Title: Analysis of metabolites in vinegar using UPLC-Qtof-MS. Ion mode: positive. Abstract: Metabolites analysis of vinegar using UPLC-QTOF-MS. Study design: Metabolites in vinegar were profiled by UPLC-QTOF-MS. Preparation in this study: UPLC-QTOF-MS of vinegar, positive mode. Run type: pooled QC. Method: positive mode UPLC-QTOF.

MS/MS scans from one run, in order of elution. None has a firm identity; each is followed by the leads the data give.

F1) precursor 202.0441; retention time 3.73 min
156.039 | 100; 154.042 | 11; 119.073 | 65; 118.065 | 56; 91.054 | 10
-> Best ion formula, uncertain: C9H11ClNO2+. What was isolated is the M+2 isotope of that ion.

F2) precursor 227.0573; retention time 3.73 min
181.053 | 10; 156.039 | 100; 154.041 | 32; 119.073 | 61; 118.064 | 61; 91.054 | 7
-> Best ion formula, uncertain: C10H12ClN2O2+.
Peak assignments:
181.053 C9H10ClN2+ (loss of CH2O2)
154.041 C8H9ClN+ (loss of C2H3NO2)
118.064 C8H8N+ (loss of C2H4ClNO2)
91.054 C7H7+ (loss of C3H5ClN2O2)
Possible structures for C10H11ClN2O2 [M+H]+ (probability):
N-[2-(4-amino-3-chlorophenyl)ethyl]-2-oxoacetamide, Nc1ccc(CCNC(=O)C=O)cc1Cl, p=0.13
something else, p=0.87

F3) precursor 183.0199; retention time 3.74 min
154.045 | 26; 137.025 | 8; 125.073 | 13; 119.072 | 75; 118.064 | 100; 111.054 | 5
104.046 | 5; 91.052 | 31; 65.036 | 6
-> Composition C9H8ClO2+; not identified further. Another ion of the same compound would help confirm this. Some main peaks are unassigned, so the spectrum may be mixed.

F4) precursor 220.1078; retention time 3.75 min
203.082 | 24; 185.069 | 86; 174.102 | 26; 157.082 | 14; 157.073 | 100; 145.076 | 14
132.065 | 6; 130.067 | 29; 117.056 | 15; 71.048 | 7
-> Best ion formula, uncertain: C11H14N3O2+. The call may need more than this one scan.
Peak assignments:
203.082 C11H11N2O2+ (loss of NH3)
185.069 C11H9N2O+ (loss of H2O + NH3)
174.102 C10H12N3+ (loss of CH2O2)
157.073 C10H9N2+ (loss of CH5NO2)
145.076 C9H9N2+ (loss of C2H5NO2)
71.048 C4H7O+ (loss of C7H7N3O)

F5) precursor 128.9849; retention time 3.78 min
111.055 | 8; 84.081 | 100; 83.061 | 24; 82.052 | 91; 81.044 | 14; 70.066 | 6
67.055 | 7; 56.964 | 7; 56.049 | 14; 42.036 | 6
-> No formula scored well. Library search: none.

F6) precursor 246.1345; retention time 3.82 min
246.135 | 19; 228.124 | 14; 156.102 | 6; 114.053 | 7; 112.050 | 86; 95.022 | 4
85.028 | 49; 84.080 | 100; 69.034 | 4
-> Mass differences fit H2O to 228.124. Ranked ion formulas (unconfirmed): C11H20NO5+ (90% of fragment height). If right, neutral C11H19NO5, [M+H]+. If C11H20NO5+: peaks explained: 228.124 C11H18NO4+, 156.102 C8H14NO2+, 85.028 C4H5O2+, 84.080 C5H10N+, 69.034 C4H5O+. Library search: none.

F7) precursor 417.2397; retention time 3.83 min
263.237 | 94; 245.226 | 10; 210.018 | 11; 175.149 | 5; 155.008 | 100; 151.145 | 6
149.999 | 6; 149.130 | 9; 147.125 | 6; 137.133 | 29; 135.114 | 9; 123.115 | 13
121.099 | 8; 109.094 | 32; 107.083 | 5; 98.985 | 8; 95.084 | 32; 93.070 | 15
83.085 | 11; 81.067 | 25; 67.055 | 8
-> By mass alone: 137.133 C10H17+, 93.070 C7H9+, 83.085 C6H11+, 67.055 C5H7+. No formula scored well. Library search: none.

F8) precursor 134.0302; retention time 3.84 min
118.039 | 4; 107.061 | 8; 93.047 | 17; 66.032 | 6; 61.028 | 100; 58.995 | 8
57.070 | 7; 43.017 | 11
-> Tentatively Cytosine, N=c1ccnc(O)[nH]1 or a related isomer (C4H5N3O, [M+Na]+). Another ion of the same compound would help confirm this.
Peak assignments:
43.017 C2H3O+ (loss of C2H2N3Na)

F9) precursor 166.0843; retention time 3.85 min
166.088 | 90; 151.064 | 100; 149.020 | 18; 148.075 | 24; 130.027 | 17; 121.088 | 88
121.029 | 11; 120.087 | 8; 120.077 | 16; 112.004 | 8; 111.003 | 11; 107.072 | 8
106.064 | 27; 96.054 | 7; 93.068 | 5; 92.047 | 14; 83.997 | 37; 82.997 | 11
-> Mass differences fit H2O to 148.075, C2H4O2 to 106.064. No formula scored well. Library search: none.

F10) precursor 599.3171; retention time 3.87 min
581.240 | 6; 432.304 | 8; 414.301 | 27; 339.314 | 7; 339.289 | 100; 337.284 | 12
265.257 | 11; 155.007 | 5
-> Likely the lipid LPI 18:1 (C27H51O12P, [M+H]+).
Peak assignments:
339.289 C21H39O3+

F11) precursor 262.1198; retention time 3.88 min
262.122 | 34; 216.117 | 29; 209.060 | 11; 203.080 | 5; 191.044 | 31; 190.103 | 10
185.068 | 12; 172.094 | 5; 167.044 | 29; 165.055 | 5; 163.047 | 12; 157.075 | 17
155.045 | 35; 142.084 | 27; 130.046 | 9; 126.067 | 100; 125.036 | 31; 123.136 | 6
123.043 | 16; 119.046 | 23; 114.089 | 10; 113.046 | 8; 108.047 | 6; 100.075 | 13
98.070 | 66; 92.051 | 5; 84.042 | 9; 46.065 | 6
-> By mass alone: 46.065 C2H8N+. Ranked ion formulas (unconfirmed): C13H16N3O3+ (77% of fragment height); C10H20N3O3S+ (74% of fragment height). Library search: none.

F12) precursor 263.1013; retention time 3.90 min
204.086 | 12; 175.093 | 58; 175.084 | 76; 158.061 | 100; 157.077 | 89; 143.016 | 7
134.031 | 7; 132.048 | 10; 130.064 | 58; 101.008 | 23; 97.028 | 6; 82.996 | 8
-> Ion C13H15N2O4+, likely [M+H]+ of C13H14N2O4; structure open.
Peak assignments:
158.061 C10H8NO+ (loss of C3H7NO3)
157.077 C10H9N2+ (loss of C3H6O4)
130.064 C9H8N+ (loss of C4H7NO4)
97.028 C5H5O2+ (loss of C8H10N2O2)
Possible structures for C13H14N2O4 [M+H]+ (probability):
2-acetamido-3-(2-oxo-1,3-dihydroindol-3-yl)propanoic acid, CC(=O)NC(CC1C(=O)Nc2ccccc21)C(=O)O, p=0.06
CC(=O)N1C(C(=O)O)CC2(O)c3ccccc3NC12, p=0.04
something else, p=0.90

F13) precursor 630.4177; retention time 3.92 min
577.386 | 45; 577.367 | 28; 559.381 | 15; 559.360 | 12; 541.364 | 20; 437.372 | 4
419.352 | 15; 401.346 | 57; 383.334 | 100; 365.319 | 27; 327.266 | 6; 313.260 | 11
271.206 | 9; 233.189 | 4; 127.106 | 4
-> Best ion formula, uncertain: C33H60NO10+.
Peak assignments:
577.386 C30H57O10+ (loss of C3H3N)
577.367 C33H53O8+ (loss of 2 H2O + NH3)
559.381 C30H55O9+ (loss of C3H5NO)
559.360 C33H51O7+ (loss of H9NO3)
437.372 C31H49O+ (loss of C2H11NO9)
419.352 C27H47O3+
327.266 C23H35O+
271.206 C19H27O+
233.189 C16H25O+

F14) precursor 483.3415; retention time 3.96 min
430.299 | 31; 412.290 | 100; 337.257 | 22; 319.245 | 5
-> [M+NH4]+ of C26H43NO6; best candidate, uncertain: glycocholic acid, CC(CCC(=O)NCC(=O)O)C1CCC2C3C(O)CC4CC(O)CCC4(C)C3CC(O)C12C.
Peak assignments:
337.257 C17H37O6+ (loss of C9H10N2)
319.245 C17H35O5+ (loss of C9H12N2O)
Possible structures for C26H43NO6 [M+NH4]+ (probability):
glycocholic acid, CC(CCC(=O)NCC(=O)O)C1CCC2C3C(O)CC4CC(O)CCC4(C)C3CC(O)C12C, p=0.59
something else, p=0.41

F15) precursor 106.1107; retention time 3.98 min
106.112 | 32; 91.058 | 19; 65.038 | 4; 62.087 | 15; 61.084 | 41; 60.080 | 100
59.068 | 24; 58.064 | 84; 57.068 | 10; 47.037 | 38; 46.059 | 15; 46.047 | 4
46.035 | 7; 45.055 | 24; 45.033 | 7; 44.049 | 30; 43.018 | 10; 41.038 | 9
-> Mass differences fit C3H9N to 47.037. By mass alone: 60.080 C3H10N+. No formula scored well. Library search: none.

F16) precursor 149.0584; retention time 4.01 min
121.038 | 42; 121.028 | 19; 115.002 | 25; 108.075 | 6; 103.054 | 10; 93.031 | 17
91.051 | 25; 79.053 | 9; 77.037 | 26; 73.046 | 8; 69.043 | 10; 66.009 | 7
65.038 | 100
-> Best ion formula, uncertain: C9H9O2+. Another ion of the same compound would help confirm this.
Peak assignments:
121.028 C7H5O2+ (loss of C2H4)
103.054 C8H7+ (loss of CH2O2)
93.031 C6H5O+ (loss of C3H4O)
79.053 C6H7+ (loss of C3H2O2)
77.037 C6H5+ (loss of C3H4O2)
65.038 C5H5+ (loss of C4H4O2)

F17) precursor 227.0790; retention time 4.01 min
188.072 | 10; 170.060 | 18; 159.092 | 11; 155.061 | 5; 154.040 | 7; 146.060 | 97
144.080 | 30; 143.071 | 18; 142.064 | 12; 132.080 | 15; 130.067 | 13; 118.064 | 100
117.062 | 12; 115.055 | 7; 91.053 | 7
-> [M+Na]+ of C11H12N2O2; best candidate, uncertain: Tryptophan, NC(Cc1c[nH]c2ccccc12)C(=O)O. Another ion of the same compound would help confirm this.
Peak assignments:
188.072 C11H10NO2+ (loss of H2NNa)
170.060 C11H8NO+ (loss of H4NNaO)
159.092 C10H11N2+ (loss of CHNaO2)
155.061 C10H7N2+ (loss of CH5NaO2)
146.060 C9H8NO+ (loss of C2H4NNaO)
144.080 C10H10N+ (loss of CH2NNaO2)
142.064 C10H8N+ (loss of CH4NNaO2)
132.080 C9H10N+ (loss of C2H2NNaO2)
115.055 C9H7+ (loss of C2H5N2NaO2)

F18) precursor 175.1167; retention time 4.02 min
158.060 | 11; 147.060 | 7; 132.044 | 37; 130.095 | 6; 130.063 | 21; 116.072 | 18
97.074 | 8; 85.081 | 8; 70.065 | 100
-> Tentatively Arginine, NC(N)=NCCCC(N)C(=O)O or a related isomer (C6H14N4O2, [M+H]+).
Peak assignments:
116.072 C5H10NO2+ (loss of CH5N3)
70.065 C4H8N+ (loss of C2H7N3O2)
Possible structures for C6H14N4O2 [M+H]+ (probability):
Arginine, NC(N)=NCCCC(N)C(=O)O, p=0.44
something else, p=0.56

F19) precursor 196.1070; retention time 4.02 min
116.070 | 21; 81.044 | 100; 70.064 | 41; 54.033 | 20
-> [M+H]+ of C9H13N3O2, probably 1-(1H-imidazol-5-ylmethyl)pyrrolidine-2-carboxylic acid, O=C(O)C1CCCN1Cc1cnc[nH]1. Class: Carboxylic acids and derivatives.
Peak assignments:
116.070 C5H10NO2+ (loss of C4H4N2)
81.044 C4H5N2+ (loss of C5H9NO2)
70.064 C4H8N+ pyrrolinium (proline/pyrrolidine immonium)
54.033 C3H4N+ (loss of C6H10N2O2)
Possible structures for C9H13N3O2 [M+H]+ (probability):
1-(1H-imidazol-5-ylmethyl)pyrrolidine-2-carboxylic acid, O=C(O)C1CCCN1Cc1cnc[nH]1, p=0.74
something else, p=0.26
